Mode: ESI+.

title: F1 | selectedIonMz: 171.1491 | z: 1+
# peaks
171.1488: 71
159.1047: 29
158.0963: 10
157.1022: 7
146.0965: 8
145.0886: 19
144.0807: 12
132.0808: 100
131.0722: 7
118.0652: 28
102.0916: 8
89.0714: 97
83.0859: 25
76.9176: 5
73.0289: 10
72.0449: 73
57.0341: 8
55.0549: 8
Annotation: C9H19N2O+; most likely C9H18N2O as [M+H]+. No structure assigned. RT 12.6 min.

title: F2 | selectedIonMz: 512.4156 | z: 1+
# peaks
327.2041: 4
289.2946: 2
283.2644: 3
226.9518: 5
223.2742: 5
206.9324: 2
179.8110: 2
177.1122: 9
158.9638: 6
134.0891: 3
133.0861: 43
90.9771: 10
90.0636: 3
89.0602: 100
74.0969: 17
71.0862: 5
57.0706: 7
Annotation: [M+NH4]+ of C26H54O8; a weak lead is Dodecylheptaglycol, CCCCCCCCCCCCOCCOCCOCCOCCOCCOCCOCCO or something close to it. Likely class: Organooxygen compounds. Estimated probability 0.59. RT 12.6 min.
Candidates for C26H54O8 [M+NH4]+, with the chance of each: Dodecylheptaglycol, CCCCCCCCCCCCOCCOCCOCCOCCOCCOCCOCCO (0.59) | none of these (0.41)
Fragment ions: 177.1122 = C8H17O4+ | 89.0602 = C4H9O2+ | 71.0862 = C5H11+ | 57.0706 = C4H9+

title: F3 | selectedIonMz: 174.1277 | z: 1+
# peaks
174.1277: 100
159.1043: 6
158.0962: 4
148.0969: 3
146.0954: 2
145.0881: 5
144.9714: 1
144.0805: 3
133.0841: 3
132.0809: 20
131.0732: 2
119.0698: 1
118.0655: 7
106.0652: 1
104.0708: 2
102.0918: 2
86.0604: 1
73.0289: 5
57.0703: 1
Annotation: [M+H]+ of C12H15N, probably 2,2,4-Trimethyl-1,2-dihydroquinoline, CC1=CC(C)(C)Nc2ccccc21. Likely class: Quinolines and derivatives. Estimated probability 0.74. RT 12.6 min.
Candidates for C12H15N [M+H]+, with the chance of each: 2,2,4-Trimethyl-1,2-dihydroquinoline, CC1=CC(C)(C)Nc2ccccc21 (0.74) | none of these (0.26)
Fragment ions: 174.1277 = C12H16N+ (precursor) | 159.1043 = C11H13N+• | 158.0962 = C11H12N+ (loss of CH4) | 145.0881 = C10H11N+• | 144.0805 = C10H10N+ (loss of C2H6) | 132.0809 = C9H10N+ (loss of C3H6) | 118.0655 = C8H8N+ (loss of C4H8) | 106.0652 = C7H8N+ (loss of C5H8) | 57.0703 = C4H9+ (loss of C8H7N)

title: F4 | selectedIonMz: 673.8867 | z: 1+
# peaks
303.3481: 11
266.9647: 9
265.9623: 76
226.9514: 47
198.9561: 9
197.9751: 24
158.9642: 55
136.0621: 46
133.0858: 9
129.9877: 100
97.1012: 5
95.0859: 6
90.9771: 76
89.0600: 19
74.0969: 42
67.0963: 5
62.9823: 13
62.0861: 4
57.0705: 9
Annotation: Reads as inorganic or metal-containing ion. A better scan would help confirm this. Estimated probability 0.78. RT 12.6 min.

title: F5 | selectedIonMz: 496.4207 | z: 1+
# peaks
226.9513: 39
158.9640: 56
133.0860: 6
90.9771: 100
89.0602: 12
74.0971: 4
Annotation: Tentative composition C26H58NO7+. Much of the strong signal is not assigned to this ion. RT 12.6 min.

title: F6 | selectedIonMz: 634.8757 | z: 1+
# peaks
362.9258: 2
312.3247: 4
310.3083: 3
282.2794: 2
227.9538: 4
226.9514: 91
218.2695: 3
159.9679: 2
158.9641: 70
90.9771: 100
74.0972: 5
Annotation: Reads as inorganic or metal-containing ion. Estimated probability 0.80. RT 12.6 min.

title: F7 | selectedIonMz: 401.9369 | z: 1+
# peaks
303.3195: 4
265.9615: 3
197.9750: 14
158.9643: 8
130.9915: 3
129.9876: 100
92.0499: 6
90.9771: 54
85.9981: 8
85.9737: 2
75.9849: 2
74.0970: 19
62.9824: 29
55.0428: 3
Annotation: Reads as inorganic or metal-containing ion. Estimated probability 0.80. RT 12.6 min.

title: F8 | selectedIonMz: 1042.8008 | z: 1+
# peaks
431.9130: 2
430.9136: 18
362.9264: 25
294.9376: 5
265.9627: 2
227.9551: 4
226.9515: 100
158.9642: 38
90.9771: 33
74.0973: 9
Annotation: Probably not a sample metabolite as such: salt cluster ion, C15H11O26F6Na14+. Estimated probability 0.90. RT 12.6 min.

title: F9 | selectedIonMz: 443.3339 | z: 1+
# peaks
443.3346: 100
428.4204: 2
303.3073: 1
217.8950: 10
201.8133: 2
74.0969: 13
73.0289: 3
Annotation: Ion formula C23H48NaO6+; adduct and structure open. This ion alone may not settle the call. RT 12.6 min.

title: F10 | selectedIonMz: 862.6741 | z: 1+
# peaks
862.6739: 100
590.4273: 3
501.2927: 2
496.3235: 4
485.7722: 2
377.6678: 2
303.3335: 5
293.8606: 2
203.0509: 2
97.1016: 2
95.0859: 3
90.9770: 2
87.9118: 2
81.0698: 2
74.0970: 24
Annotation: Fragments with one fitting formula: 97.1016 C7H13+, 95.0859 C7H11+, 81.0698 C6H9+. RT 12.6 min.

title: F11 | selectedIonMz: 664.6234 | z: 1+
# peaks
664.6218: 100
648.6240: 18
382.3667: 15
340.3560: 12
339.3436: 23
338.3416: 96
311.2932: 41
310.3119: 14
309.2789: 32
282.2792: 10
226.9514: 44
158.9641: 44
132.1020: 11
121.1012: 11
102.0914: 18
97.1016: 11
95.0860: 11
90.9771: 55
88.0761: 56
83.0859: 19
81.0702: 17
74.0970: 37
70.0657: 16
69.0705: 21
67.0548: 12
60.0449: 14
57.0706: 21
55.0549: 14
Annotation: Tentative composition C42H82NO4+. Estimated probability 0.63. RT 12.6 min.
Fragment ions: 664.6218 = C42H82NO4+ (precursor) | 338.3416 = C22H44NO+ | 309.2789 = C20H37O2+ | 282.2792 = C18H36NO+ | 132.1020 = C6H14NO2+ | 102.0914 = C5H12NO+ | 97.1016 = C7H13+ | 95.0860 = C7H11+ | 88.0761 = C4H10NO+ | 83.0859 = C6H11+ | 81.0702 = C6H9+ | 74.0970 = C4H12N+ | 70.0657 = C4H8N+ | 69.0705 = C5H9+ | 67.0548 = C5H7+ | 60.0449 = C2H6NO+ | 57.0706 = C4H9+ | 55.0549 = C4H7+

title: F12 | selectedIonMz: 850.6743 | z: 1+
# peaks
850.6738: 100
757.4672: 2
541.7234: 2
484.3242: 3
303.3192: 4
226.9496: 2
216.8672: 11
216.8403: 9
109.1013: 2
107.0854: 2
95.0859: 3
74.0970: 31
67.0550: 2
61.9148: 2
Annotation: Fragments with one fitting formula: 109.1013 C8H13+, 107.0854 C8H11+, 95.0859 C7H11+. RT 12.6 min.

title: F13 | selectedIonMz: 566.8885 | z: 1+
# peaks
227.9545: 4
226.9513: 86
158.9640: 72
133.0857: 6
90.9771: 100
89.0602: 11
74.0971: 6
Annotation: Reads as inorganic or metal-containing ion. Estimated probability 0.80. RT 12.7 min.

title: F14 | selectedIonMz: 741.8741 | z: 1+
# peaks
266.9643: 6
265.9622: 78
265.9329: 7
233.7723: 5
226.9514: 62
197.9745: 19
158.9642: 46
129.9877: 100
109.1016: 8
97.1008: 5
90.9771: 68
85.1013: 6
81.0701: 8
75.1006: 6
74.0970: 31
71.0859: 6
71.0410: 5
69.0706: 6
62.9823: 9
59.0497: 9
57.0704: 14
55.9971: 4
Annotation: Fragments with one fitting formula: 109.1016 C8H13+, 85.1013 C6H13+, 81.0701 C6H9+, 71.0859 C5H11+, 57.0704 C4H9+. RT 12.7 min.

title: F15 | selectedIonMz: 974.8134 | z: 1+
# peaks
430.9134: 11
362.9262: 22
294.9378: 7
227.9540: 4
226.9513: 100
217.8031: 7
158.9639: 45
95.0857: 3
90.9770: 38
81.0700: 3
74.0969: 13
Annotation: Probably not a sample metabolite as such: salt cluster ion, C14H10O24F6Na13+. Estimated probability 0.88. RT 12.7 min.

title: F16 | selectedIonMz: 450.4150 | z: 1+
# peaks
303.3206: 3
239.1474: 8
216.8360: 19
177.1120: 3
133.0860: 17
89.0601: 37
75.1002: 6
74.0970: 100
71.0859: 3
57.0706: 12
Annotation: Tentative composition C25H56NO5+. Estimated probability 0.66. RT 12.7 min.
Fragment ions: 57.0706 = C4H9+

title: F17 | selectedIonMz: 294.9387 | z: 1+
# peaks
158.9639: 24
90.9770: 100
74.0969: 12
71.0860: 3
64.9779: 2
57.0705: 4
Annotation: Reads as inorganic or metal-containing ion. Estimated probability 0.80. RT 12.7 min.

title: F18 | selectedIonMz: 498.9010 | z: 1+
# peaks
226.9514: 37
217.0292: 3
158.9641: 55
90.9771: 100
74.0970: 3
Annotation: Probably not a sample metabolite as such: salt cluster ion, C7H3O10F6Na6+. Estimated probability 0.96. RT 12.7 min.

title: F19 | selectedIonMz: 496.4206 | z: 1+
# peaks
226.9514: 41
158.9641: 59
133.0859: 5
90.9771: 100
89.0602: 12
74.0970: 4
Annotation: Tentative composition C26H58NO7+. Much of the strong signal is not assigned to this ion. RT 12.7 min.

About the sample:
Source given for the study: environmental samples
MS platform: Q Exactive HF
Preparation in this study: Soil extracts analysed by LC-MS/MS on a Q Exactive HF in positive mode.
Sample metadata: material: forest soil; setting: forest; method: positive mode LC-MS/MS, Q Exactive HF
Title: Tuebingen Forest Soil Meta-Metabolome
Accession: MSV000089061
